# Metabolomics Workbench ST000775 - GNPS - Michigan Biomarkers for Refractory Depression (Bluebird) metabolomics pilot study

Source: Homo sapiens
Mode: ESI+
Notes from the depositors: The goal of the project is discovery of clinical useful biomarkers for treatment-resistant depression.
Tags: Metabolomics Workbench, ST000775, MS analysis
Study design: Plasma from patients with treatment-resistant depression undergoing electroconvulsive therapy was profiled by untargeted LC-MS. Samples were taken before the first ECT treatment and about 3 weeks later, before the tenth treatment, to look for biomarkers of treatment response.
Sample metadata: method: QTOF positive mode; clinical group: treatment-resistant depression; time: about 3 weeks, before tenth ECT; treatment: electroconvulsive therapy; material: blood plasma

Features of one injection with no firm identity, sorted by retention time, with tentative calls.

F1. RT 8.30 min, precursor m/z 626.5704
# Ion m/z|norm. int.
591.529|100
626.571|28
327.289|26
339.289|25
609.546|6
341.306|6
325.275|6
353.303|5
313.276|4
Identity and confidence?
Composition C38H76NO5+; not identified further.

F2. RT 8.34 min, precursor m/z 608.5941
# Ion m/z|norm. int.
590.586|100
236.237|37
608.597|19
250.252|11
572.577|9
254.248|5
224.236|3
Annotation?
A weak lead: Cer 39:1;O2, C39H77NO3, [M+H]+. Confidence 0.62.
Peak assignments: 236.237: C16H30N+; 250.252: C17H32N+; 254.248: C16H32NO+; 572.577: C39H74NO+; 590.586: C39H76NO2+; 608.597: C39H78NO3+ (precursor)

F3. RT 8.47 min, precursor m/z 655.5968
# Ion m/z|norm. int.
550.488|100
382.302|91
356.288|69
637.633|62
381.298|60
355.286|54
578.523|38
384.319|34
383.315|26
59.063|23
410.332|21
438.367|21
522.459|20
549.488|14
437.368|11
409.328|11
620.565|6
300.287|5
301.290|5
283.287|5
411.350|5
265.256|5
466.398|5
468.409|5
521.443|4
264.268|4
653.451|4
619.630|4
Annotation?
Tentative composition C39H79N2O5+. Another ion of the same compound would help confirm this.

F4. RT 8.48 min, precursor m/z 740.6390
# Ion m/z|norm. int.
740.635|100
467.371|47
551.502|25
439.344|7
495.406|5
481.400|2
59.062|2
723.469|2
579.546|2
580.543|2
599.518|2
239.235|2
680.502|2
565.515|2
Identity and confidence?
Tentative composition C44H86NO7+.
Peak assignments: 439.344: C26H47O5+; 467.371: C28H51O5+; 495.406: C30H55O5+; 551.502: C35H67O4+; 740.635: C44H86NO7+ (precursor)

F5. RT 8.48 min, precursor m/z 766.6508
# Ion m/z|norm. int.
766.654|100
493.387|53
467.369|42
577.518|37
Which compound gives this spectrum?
Tentative composition C46H88NO7+.
Peak assignments: 493.387: C30H53O5+; 577.518: C37H69O4+; 766.654: C46H88NO7+ (precursor)

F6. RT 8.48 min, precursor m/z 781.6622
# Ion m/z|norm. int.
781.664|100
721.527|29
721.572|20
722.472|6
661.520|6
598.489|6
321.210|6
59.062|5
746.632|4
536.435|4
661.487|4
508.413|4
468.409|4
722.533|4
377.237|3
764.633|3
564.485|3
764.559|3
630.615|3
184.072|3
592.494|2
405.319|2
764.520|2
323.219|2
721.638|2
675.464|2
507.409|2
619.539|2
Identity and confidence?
Tentative composition C46H89N2O7+. Another ion of the same compound would help confirm this.

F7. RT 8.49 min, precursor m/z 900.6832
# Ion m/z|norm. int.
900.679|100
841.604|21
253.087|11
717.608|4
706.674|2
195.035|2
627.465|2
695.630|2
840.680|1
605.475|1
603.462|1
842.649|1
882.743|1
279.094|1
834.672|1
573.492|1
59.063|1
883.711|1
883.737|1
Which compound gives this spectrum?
Likely formula C52H96NO7P ([M+Na]+, ion C52H96NNaO7P+). Likely class: Glycerophospholipids. Confidence 0.72.
Peak assignments: 253.087: C16H13O3+; 841.604: C49H87NaO7P+; 900.679: C52H96NNaO7P+ (precursor)

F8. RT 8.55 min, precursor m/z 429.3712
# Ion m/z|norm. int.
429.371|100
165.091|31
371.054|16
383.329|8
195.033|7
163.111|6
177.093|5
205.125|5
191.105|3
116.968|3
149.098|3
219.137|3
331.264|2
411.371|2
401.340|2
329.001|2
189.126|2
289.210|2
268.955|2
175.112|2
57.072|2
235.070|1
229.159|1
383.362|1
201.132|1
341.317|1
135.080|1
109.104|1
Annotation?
Likely formula C29H48O2 ([M+H]+, ion C29H49O2+). Likely class: Prenol lipids. Confidence 0.80.
Peak assignments: 163.111: C11H15O+; 165.091: C10H13O2+; 175.112: C12H15O+; 229.159: C16H21O+; 331.264: C22H35O2+; 383.329: C27H43O+; 401.340: C27H45O2+; 429.371: C29H49O2+ (precursor)
Possible structures for C29H48O2 [M+H]+ (probability): 25% Cc1c(C)c2c(c(C)c1O)CCC(C)(C=CCC(C)CCCC(C)CCCC(C)C)O2; 3% C=C(C)C(CCC(C)CCCC(C)C)CCC1(C)CCc2c(C)c(O)c(C)c(C)c2O1; 72% none of these
